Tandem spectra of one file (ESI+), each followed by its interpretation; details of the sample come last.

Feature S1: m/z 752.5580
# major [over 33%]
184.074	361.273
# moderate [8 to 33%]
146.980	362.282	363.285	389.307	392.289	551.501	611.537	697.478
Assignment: Best ion formula, uncertain: C43H79NO7P+. Likely class: Glycerophospholipids. A better scan would help confirm this. RT 8.8 min.
Peak assignments: m/z 184.074 C5H15NO4P+; m/z 361.273 C23H37O3+; m/z 362.282 C19H41NO3P+; m/z 389.307 C25H41O3+

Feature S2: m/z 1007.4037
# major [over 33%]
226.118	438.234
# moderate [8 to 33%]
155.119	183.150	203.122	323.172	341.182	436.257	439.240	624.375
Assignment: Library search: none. No formula scored well. RT 5.1 min.

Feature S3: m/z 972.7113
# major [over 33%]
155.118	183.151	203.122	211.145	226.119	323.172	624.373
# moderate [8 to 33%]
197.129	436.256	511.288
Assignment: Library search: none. No formula scored well. By mass alone: 155.118 C8H15N2O+. RT 5.2 min.

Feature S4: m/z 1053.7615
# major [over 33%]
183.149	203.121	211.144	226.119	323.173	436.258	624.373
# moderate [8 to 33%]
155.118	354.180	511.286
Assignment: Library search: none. No formula scored well. By mass alone: 155.118 C8H15N2O+. RT 5.4 min.

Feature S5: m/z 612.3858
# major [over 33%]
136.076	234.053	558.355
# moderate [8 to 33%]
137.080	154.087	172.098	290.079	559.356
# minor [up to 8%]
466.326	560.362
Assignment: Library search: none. No formula scored well. Precursor loses 3 H2O to 558.355. By mass alone: 136.076 C8H10NO+. Often a marker: 136.076 (tyrosine immonium); isomers are possible. RT 7.3 min.

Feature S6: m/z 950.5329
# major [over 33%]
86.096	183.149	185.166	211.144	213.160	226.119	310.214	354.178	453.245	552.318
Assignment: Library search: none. No formula scored well. By mass alone: 86.096 C5H12N+. Often a marker: 86.096 (leucine or isoleucine immonium); isomers are possible. RT 4.6 min.

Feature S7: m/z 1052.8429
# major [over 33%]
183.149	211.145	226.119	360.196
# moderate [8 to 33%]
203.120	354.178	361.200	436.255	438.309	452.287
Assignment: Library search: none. No formula scored well. RT 5.1 min.

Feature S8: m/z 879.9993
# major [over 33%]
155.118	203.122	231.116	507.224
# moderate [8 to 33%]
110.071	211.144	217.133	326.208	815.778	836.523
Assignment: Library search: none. No formula scored well. By mass alone: 155.118 C8H15N2O+, 110.071 C5H8N3+. Often a marker: 110.071 (histidine immonium); isomers are possible. RT 4.8 min.

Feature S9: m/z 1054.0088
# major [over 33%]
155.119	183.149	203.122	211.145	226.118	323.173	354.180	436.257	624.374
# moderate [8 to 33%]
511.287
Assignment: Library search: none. No formula scored well. RT 5.3 min.

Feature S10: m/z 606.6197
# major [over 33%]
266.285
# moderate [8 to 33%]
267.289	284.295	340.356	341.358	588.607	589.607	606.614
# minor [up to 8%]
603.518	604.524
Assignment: Ion C40H80NO2+, likely [M+H]+ of C40H79NO2; structure open. RT 9.9 min.
Possible structures for C40H79NO2 [M+H]+ (probability): N-[(E,2S,3R)-3-hydroxyoctadec-4-en-2-yl]docosanamide, CCCCCCCCCCCCCC=CC(O)C(C)NC(=O)CCCCCCCCCCCCCCCCCCCCC (0.30); none of these (0.70)
Peak assignments: m/z 266.285 C18H36N+; m/z 284.295 C18H38NO+; m/z 340.356 C22H46NO+; m/z 588.607 C40H78NO+ (H2O lost); m/z 606.614 C40H80NO2+ precursor

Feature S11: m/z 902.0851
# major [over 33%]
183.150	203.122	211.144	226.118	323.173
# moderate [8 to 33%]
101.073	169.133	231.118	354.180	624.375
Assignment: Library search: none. No formula scored well. By mass alone: 169.133 C9H17N2O+. RT 5.3 min.

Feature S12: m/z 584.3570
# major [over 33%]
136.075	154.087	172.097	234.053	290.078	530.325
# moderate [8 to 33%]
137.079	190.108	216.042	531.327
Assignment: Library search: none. No formula scored well. Precursor loses 3 H2O to 530.325. By mass alone: 172.097 C8H14NO3+. RT 6.7 min.

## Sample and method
Species: Homo sapiens
Instrument: maXis
Study design: Human breast milk from mothers of late preterm infants was profiled by untargeted metabolomics.
Preparation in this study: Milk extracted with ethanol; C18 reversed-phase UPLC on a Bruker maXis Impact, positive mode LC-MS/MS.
Clinical group: healthy
Material: breast milk
Extract: ethanol
Method: C18 RP-UPLC, positive mode, Bruker maXis Impact
Tags: SEED, untargeted metabolomics, human breast milk
